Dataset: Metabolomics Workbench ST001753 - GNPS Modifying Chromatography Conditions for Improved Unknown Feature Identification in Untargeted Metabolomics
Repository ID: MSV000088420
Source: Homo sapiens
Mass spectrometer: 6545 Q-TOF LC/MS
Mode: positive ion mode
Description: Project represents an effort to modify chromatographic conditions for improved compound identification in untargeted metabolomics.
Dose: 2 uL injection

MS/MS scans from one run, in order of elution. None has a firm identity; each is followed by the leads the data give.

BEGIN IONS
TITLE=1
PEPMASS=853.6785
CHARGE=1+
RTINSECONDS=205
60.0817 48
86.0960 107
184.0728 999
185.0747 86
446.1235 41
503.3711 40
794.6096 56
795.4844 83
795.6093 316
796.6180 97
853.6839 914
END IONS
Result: Ion formula probably C49H94N2O7P+.
Peak assignments: 853.6839: precursor; 796.6180: C46H87NO7P+ (C3H7N lost); 795.6093: C46H86NO7P+•; 794.6096: C46H85NO7P+ (C3H9N lost); 184.0728: C5H15NO4P+; 86.0960: C5H12N+; 60.0817: C3H10N+

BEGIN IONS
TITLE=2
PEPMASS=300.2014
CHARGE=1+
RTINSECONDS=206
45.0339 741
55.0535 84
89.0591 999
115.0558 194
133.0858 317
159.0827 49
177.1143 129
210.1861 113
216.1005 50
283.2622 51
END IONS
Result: Likely Hexaethylene glycol, OCCOCCOCCOCCOCCOCCO or a close isomer (C12H26O7, [M+NH4]+). Estimated probability 0.82.
Structure candidates for C12H26O7 [M+NH4]+, most likely first: Hexaethylene glycol, OCCOCCOCCOCCOCCOCCO, p=0.44; none of these, p=0.56
Peak assignments: 133.0858: C6H13O3+; 89.0591: C4H9O2+; 55.0535: C4H7+; 45.0339: C2H5O+

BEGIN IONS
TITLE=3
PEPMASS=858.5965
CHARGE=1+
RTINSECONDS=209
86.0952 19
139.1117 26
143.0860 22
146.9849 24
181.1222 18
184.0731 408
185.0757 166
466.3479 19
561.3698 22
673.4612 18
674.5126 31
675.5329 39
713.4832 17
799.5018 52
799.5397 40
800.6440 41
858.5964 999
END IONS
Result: Ion C50H85NO8P+, likely [M+H]+ of C50H84NO8P; structure open. Estimated probability 0.75.
Peak assignments: 858.5964: precursor; 673.4612: C40H66O6P+; 561.3698: C33H54O5P+; 466.3479: C34H44N+; 184.0731: C5H15NO4P+; 181.1222: C11H17O2+; 146.9849: C4H4O4P+; 143.0860: C11H11+; 139.1117: C9H15O+; 86.0952: C5H12N+
